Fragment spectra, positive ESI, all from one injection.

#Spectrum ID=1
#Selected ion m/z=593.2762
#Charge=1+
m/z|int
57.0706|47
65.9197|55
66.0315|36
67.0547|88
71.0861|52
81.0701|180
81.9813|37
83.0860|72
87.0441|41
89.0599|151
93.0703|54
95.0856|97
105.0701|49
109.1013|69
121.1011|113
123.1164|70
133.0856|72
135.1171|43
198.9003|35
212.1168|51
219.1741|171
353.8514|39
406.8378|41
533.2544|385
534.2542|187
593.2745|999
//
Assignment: Best ion formula, uncertain: C35H37N4O5+. This scan alone may not settle the call. It comes off at 31.8 min.
Peaks:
  m/z 57.0706 C4H9+
  m/z 67.0547 C5H7+
  m/z 71.0861 C5H11+
  m/z 81.0701 C6H9+
  m/z 83.0860 C6H11+
  m/z 87.0441 C4H7O2+
  m/z 93.0703 C7H9+
  m/z 95.0856 C7H11+
  m/z 105.0701 C8H9+
  m/z 109.1013 C8H13+
  m/z 121.1011 C9H13+
  m/z 123.1164 C9H15+
  m/z 135.1171 C10H15+
  m/z 219.1741 C15H23O+
  m/z 533.2544 C33H33N4O3+ loss of C2H4O2
  m/z 593.2745 C35H37N4O5+ precursor

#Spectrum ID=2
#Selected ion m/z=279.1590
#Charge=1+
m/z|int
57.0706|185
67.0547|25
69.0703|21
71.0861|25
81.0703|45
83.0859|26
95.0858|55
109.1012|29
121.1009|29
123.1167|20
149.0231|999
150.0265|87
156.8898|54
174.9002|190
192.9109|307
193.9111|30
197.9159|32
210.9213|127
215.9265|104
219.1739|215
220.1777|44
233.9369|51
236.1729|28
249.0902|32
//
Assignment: Likely formula C16H22O4 ([M+H]+, ion C16H23O4+). Class: Benzene and substituted derivatives. It comes off at 31.9 min.
Ranked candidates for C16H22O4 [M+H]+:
  Dibutyl phthalate, CCCCOC(=O)c1ccccc1C(=O)OCCCC (15%)
  Diisobutyl phthalate, CC(C)COC(=O)c1ccccc1C(=O)OCC(C)C (5%)
  not listed (80%)
Peaks:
  m/z 57.0706 C4H9+
  m/z 81.0703 C6H9+ loss of C10H14O4
  m/z 95.0858 C7H11+ loss of C9H12O4
  m/z 149.0231 C8H5O3+ loss of C8H18O

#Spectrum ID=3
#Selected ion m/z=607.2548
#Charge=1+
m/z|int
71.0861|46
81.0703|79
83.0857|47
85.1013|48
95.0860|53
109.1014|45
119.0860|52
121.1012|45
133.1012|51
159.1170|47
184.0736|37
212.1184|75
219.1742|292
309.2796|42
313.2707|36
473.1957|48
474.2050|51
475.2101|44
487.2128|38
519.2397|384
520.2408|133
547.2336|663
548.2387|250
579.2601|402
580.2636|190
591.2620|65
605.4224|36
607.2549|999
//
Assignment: Best ion formula, uncertain: C35H35N4O6+. It comes off at 31.9 min.
Peaks:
  m/z 71.0861 C5H11+
  m/z 81.0703 C6H9+
  m/z 83.0857 C6H11+
  m/z 85.1013 C6H13+
  m/z 95.0860 C7H11+
  m/z 109.1014 C8H13+
  m/z 119.0860 C9H11+
  m/z 121.1012 C9H13+
  m/z 133.1012 C10H13+
  m/z 159.1170 C12H15+
  m/z 212.1184 C13H14N3+
  m/z 219.1742 C15H23O+
  m/z 473.1957 C29H29O6+ loss of C6H6N4
  m/z 519.2397 C32H31N4O3+ loss of C3H4O3
  m/z 547.2336 C33H31N4O4+ loss of C2H4O2
  m/z 579.2601 C34H35N4O5+ loss of CO
  m/z 607.2549 C35H35N4O6+ precursor

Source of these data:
Source: Nelumbo nucifera
Acquired on: Q Exactive
Study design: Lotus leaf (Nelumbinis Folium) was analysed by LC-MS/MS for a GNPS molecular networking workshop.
Sample metadata: method: Q Exactive; material: leaf
Study: Workshop molecular network
Tags: Lotus leaf (Nelumbinis Folium), GNPS
